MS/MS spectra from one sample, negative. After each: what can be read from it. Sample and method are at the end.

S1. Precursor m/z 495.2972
mz=57.035 int=0.03 C3H5O-
mz=59.014 int=0.05 C2H3O2-
mz=61.988 int=0.02
mz=71.014 int=0.04 C3H3O2-
mz=71.050 int=0.02 C4H7O-
mz=73.029 int=0.02 C3H5O2-
mz=79.957 int=0.02
mz=83.050 int=0.09 C5H7O-
mz=85.030 int=0.03 C4H5O2-
mz=96.960 int=0.03
mz=122.038 int=0.03 C7H6O2-•
mz=123.045 int=0.06 C7H7O2-
mz=133.066 int=0.02 C9H9O-
mz=135.046 int=0.04 C8H7O2-
mz=137.097 int=0.07 C9H13O-
mz=145.015 int=0.04 C5H5O5-
mz=150.032 int=0.02 C8H6O3-•
mz=159.103 int=0.04 C8H15O3-
mz=183.103 int=0.06 C10H15O3-
mz=183.139 int=0.02 C11H19O2-
mz=239.145 int=0.02 C17H19O-
mz=249.149 int=0.04 C15H21O3-
mz=255.175 int=0.03 C18H23O-
mz=291.197 int=0.05 C18H27O3-
mz=335.187 int=0.06 C19H27O5-
mz=365.236 int=0.02
mz=477.288 int=0.03 C27H41O7- loss of H2O
mz=495.297 int=1.00 C27H43O8- (precursor)
What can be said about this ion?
Ion formula probably C27H43O8-. Confidence 0.84. CE 27.5.

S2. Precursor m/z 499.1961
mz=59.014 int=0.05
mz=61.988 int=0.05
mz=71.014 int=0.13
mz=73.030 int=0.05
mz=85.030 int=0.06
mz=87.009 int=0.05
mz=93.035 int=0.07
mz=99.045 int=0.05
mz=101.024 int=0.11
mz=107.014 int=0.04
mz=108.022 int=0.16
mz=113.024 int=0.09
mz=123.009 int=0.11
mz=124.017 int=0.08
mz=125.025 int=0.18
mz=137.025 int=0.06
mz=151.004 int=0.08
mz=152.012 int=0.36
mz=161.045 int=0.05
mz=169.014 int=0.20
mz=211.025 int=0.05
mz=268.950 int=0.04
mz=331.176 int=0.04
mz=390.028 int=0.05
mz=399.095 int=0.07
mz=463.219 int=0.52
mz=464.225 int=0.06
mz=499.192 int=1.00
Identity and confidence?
Neutral losses: HCl to 463.219. By mass alone: 125.025 C6H5O3-, 113.024 C5H5O3-, 101.024 C4H5O3-, 93.035 C6H5O-, 87.009 C3H3O3-, 85.030 C4H5O2-, 73.030 C3H5O2-, 71.014 C3H3O2-, 59.014 C2H3O2-. CE 27.5.

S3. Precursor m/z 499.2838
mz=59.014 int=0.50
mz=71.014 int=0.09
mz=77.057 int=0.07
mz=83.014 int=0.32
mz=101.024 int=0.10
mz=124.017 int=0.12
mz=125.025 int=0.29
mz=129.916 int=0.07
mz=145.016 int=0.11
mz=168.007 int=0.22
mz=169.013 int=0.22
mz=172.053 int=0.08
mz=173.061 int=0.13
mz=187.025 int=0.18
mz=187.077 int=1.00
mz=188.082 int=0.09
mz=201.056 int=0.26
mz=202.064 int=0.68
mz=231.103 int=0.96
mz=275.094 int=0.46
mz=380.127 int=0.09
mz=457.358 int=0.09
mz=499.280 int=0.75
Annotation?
By mass alone: 125.025 C6H5O3-, 101.024 C4H5O3-, 83.014 C4H3O2-, 71.014 C3H3O2-, 59.014 C2H3O2-. CE 27.5.

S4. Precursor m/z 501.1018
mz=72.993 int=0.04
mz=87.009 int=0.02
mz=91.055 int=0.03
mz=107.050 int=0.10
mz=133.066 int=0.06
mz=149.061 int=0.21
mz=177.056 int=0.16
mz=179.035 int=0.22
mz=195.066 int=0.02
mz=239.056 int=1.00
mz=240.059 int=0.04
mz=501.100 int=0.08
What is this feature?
By mass alone: 107.050 C7H7O-. Candidate ion formulas, none certain: C24H21O12- (95% of fragment height). CE 27.5.

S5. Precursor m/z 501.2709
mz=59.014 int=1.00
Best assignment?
By mass alone: 59.014 C2H3O2-. Candidate ion formulas, none certain: C25H41O10- (100% of fragment height). The first would be C25H42O10 as [M-H]-. CE 27.5.

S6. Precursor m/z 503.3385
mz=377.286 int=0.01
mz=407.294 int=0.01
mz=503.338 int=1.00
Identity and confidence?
The ion is C30H47O6-. CE 27.5.

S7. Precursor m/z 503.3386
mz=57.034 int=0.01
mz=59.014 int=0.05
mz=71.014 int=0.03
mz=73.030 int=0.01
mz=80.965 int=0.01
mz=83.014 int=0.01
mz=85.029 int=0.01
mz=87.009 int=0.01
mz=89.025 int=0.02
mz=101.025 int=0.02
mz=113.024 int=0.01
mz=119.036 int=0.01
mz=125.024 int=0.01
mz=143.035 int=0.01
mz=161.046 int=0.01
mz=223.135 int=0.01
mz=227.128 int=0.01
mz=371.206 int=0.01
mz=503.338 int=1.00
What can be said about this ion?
By mass alone: 125.024 C6H5O3-, 113.024 C5H5O3-, 101.025 C4H5O3-, 89.025 C3H5O3-, 87.009 C3H3O3-, 85.029 C4H5O2-, 83.014 C4H3O2-, 73.030 C3H5O2-, 71.014 C3H3O2-, 59.014 C2H3O2-, 57.034 C3H5O-. CE 27.5.

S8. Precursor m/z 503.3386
mz=59.014 int=0.03 C2H3O2-
mz=71.014 int=0.01 C3H3O2-
mz=71.050 int=0.02 C4H7O-
mz=73.029 int=0.01 C3H5O2-
mz=78.919 int=0.01
mz=85.030 int=0.01 C4H5O2-
mz=89.025 int=0.01 C3H5O3-
mz=101.025 int=0.01 C4H5O3-
mz=113.024 int=0.01 C5H5O3-
mz=188.036 int=0.01
mz=189.039 int=0.01
mz=353.249 int=0.02 C24H33O2-
mz=365.250 int=0.01
mz=385.275 int=0.01 C25H37O3-
mz=453.301 int=0.01 C29H41O4- loss of CH6O2
mz=503.339 int=1.00 C30H47O6- (precursor)
What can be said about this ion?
Ion formula probably C30H47O6-. Confidence 0.84. CE 27.5.

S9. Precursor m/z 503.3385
mz=57.034 int=0.01 C3H5O-
mz=59.014 int=0.01 C2H3O2-
mz=83.050 int=0.01 C5H7O-
mz=225.161 int=0.01
mz=395.299 int=0.01
mz=425.307 int=0.01 C28H41O3- loss of C2H6O3
mz=427.322 int=0.01 C28H43O3- loss of C2H4O3
mz=437.307 int=0.01 C29H41O3- loss of CH6O3
mz=439.322 int=0.01 C29H43O3- loss of CH2O2 + H2O
mz=441.265 int=0.01 C27H37O5- loss of C3H10O
mz=467.324 int=0.01
mz=503.338 int=1.00 C30H47O6- (precursor)
Best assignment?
Ion formula probably C30H47O6-. Confidence 0.86. CE 27.5.

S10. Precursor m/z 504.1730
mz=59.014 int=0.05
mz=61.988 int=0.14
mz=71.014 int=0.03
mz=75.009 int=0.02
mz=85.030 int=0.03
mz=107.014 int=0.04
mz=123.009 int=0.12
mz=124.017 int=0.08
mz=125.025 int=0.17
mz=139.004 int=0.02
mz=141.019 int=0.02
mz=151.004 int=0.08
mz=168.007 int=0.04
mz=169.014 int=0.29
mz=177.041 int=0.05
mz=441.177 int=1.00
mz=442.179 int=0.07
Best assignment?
Ion formula probably C21H30NO13-. CE 27.5.

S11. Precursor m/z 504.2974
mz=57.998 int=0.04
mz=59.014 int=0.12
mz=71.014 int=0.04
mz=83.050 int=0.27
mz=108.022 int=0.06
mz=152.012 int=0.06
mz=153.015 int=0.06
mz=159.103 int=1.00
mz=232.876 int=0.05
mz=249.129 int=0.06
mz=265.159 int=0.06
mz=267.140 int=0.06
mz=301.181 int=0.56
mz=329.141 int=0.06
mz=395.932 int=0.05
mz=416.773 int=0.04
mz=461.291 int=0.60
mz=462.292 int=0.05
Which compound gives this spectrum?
Candidate ion formulas, none certain: C28H42NO7- (76% of fragment height). The first would be C28H43NO7 as [M-H]-. If C28H42NO7-: main product ions: 461.291 C27H41O6-, 329.141 C19H21O5-, 301.181 C19H25O3-, 267.140 C18H19O2-, 249.129 C18H17O-, 159.103 C8H15O3-, 83.050 C5H7O-, 71.014 C3H3O2-, 59.014 C2H3O2-. CE 27.5.

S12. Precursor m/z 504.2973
mz=57.035 int=0.07 C3H5O-
mz=59.014 int=0.59 C2H3O2-
mz=60.017 int=0.04
mz=61.988 int=0.63
mz=71.014 int=0.15 C3H3O2-
mz=71.050 int=0.06 C4H7O-
mz=73.029 int=0.05 C3H5O2-
mz=83.050 int=0.36 C5H7O-
mz=85.030 int=0.12 C4H5O2-
mz=89.024 int=0.09 C3H5O3-
mz=101.025 int=0.10 C4H5O3-
mz=115.076 int=0.07 C6H11O2-
mz=125.024 int=0.06 C6H5O3-
mz=148.021 int=0.04
mz=149.045 int=0.04 C5H9O5-
mz=159.103 int=1.00 C8H15O3-
mz=167.071 int=0.05 C9H11O3-
mz=169.015 int=0.11 C7H5O5-
mz=183.104 int=0.05 C10H15O3-
mz=189.098 int=0.04
mz=301.182 int=0.19 C19H25O3-
mz=350.268 int=0.04
mz=443.279 int=0.09 C27H39O5- loss of CH3NO2
mz=461.291 int=0.66 C27H41O6- loss of HNCO
mz=462.297 int=0.07
Best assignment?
Ion formula probably C28H42NO7-. Confidence 0.83. CE 27.5.

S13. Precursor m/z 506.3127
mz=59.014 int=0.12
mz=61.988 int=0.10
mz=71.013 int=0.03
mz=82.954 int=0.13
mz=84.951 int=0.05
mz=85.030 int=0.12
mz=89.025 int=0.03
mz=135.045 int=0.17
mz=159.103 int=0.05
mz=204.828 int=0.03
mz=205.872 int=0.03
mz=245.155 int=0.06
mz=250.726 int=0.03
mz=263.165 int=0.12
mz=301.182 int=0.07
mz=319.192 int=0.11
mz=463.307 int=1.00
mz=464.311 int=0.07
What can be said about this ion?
Neutral losses: HNCO to 463.307. Candidate ion formulas, none certain: C28H44NO7- (75% of fragment height). If C28H44NO7-: fragments: 463.307 C27H43O6-, 319.192 C19H27O4-, 301.182 C19H25O3-, 263.165 C16H23O3-, 245.155 C16H21O2-, 159.103 C8H15O3-, 135.045 C8H7O2-, 85.030 C4H5O2-, 59.014 C2H3O2-. CE 27.5.

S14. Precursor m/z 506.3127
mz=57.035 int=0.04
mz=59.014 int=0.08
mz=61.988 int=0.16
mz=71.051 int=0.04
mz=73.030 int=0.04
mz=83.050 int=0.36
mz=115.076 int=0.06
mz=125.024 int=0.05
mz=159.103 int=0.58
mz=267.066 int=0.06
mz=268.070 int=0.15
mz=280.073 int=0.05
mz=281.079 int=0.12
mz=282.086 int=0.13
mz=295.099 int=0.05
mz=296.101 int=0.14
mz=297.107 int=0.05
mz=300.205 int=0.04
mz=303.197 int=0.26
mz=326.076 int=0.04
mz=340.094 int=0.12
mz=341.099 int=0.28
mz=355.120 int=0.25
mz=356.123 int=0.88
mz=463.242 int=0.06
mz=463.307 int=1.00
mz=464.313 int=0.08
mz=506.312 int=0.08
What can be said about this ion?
Neutral losses: HNCO to 463.307. By mass alone: 159.103 C8H15O3-, 125.024 C6H5O3-, 115.076 C6H11O2-, 83.050 C5H7O-, 59.014 C2H3O2-. CE 27.5.

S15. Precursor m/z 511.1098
mz=59.014 int=0.07 C2H3O2-
mz=71.014 int=0.08 C3H3O2-
mz=73.030 int=0.14 C3H5O2-
mz=99.045 int=0.09 C5H7O2-
mz=107.014 int=0.16
mz=111.009 int=0.05 C5H3O3-
mz=121.030 int=0.05 C7H5O2-
mz=123.009 int=0.26
mz=124.017 int=0.34 C6H4O3-•
mz=125.025 int=0.79 C6H5O3-
mz=136.988 int=0.05
mz=139.004 int=0.09
mz=139.040 int=0.07 C7H7O3-
mz=140.012 int=0.11 C6H4O4-•
mz=151.004 int=0.13
mz=163.040 int=0.07 C9H7O3-
mz=164.048 int=0.16 C9H8O3-•
mz=168.007 int=0.25 C7H4O5-•
mz=169.014 int=1.00 C7H5O5-
mz=179.071 int=0.07 C10H11O3-
mz=183.030 int=0.30 C8H7O5-
mz=211.025 int=0.21 C9H7O6-
mz=225.041 int=0.08 C10H9O6-
mz=285.062 int=0.10 C12H13O8-
mz=313.057 int=0.28 C13H13O9-
mz=327.072 int=0.12 C14H15O9-
mz=387.095 int=0.07 C16H19O11-
mz=493.136 int=0.51
What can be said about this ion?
C22H23O14-; most likely C22H24O14 as [M-H]-. No structure assigned. Confidence 0.94. CE 27.5.
Structure candidates for C22H24O14 [M-H]-, most likely first: COc1cc(C(=O)O)cc(OC)c1OC1OC(COC(=O)c2cc(O)c(O)c(O)c2)C(O)C(O)C1O (in silico), p=0.07 | COc1cc(C(=O)OC2OC(COC(=O)c3cc(O)c(O)c(O)c3)C(O)C(O)C2O)cc(OC)c1O (in silico), p=0.05 | none of these, p=0.88

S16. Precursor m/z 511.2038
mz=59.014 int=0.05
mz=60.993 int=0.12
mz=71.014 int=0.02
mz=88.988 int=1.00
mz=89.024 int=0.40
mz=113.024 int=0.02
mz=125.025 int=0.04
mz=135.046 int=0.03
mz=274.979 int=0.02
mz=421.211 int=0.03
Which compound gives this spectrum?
By mass alone: 89.024 C3H5O3-, 59.014 C2H3O2-. Candidate ion formulas, none certain: C22H31N4O10- (96% of fragment height). CE 27.5.

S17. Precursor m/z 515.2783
mz=53.052 int=0.02
mz=57.035 int=0.03
mz=59.014 int=0.04 C2H3O2-
mz=61.988 int=0.05
mz=71.014 int=0.06 C3H3O2-
mz=87.046 int=0.03
mz=113.061 int=0.03
mz=116.929 int=0.03
mz=123.009 int=0.04
mz=123.939 int=0.03
mz=125.024 int=0.09 C6H5O3-
mz=169.015 int=0.05 C7H5O5-
mz=189.122 int=0.03
mz=212.268 int=0.03
mz=227.144 int=0.06 C16H19O-
mz=261.151 int=0.03
mz=263.165 int=0.78 C16H23O3-
mz=479.302 int=1.00 C27H43O7- loss of HCl
mz=480.303 int=0.09
mz=515.278 int=0.56 C27H44ClO7- (precursor)
Annotation?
Ion formula probably C27H44ClO7-. Confidence 0.63. CE 27.5.

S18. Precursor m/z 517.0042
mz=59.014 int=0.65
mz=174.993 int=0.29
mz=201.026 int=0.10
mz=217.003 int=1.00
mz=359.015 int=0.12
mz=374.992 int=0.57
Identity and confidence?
By mass alone: 59.014 C2H3O2-. Candidate ion formulas, none certain: C17H13N2O15S- (97% of fragment height). CE 27.5.

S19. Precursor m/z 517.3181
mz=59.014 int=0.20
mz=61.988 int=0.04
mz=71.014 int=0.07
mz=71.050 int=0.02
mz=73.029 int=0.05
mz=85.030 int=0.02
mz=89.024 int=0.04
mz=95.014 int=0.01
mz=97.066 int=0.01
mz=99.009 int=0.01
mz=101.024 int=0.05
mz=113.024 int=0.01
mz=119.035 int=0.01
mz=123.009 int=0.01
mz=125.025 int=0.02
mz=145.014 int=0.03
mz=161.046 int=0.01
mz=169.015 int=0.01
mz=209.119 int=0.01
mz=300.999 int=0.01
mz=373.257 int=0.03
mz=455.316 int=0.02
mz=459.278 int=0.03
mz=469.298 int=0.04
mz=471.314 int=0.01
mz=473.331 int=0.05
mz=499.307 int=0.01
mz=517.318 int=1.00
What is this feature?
Candidate ion formulas, none certain: C31H41N4O3- (87% of fragment height). If C31H41N4O3-: assigned ions: 499.307 C31H39N4O2-, 473.331 C30H41N4O-, 471.314 C30H39N4O-, 469.298 C30H37N4O-, 459.278 C28H35N4O2-, 209.119 C12H17O3-, 125.025 C6H5O3-, 113.024 C5H5O3-, 101.024 C4H5O3-, 99.009 C4H3O3-, 97.066 C6H9O-, 95.014 C5H3O2-, 89.024 C3H5O3-, 85.030 C4H5O2-, 73.029 C3H5O2-, 71.050 C4H7O-, 71.014 C3H3O2-, 59.014 C2H3O2-. CE 27.5.

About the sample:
Species named by the depositors: Stachyurus yunnanensis
Acquired on: Q Exactive
Data set: Reference metabolome of Stachyurus yunnanensis, several tissues, redundant spectra removed
